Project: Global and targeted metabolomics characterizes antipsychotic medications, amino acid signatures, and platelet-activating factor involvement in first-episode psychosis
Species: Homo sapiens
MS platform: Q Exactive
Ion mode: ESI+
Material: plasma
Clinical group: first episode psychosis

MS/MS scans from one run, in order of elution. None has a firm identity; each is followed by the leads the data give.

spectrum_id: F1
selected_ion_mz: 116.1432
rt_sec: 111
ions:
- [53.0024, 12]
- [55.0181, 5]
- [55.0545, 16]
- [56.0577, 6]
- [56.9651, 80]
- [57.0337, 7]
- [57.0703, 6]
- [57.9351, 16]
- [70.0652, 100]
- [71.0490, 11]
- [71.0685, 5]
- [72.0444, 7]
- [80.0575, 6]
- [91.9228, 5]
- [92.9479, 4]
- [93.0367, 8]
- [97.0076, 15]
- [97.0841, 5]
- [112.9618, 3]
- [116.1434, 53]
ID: Ion formula probably C7H18N+. This scan alone may not settle the call. Some main peaks are unassigned, so the spectrum may be mixed.

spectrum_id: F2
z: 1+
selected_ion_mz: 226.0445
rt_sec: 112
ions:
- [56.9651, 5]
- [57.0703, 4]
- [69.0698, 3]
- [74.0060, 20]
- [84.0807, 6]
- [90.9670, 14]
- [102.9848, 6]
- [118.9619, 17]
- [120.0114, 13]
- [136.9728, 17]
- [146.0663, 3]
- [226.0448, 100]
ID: No confident match or formula.

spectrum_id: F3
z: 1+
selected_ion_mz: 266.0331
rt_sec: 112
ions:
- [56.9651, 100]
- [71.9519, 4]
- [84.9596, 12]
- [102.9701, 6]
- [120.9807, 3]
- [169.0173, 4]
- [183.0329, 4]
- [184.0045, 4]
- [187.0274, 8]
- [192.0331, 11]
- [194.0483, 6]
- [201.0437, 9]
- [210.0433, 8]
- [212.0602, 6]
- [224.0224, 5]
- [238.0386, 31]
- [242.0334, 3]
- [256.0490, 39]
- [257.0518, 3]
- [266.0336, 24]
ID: Likely calcium adduct ion: CaC10H12NO5+.
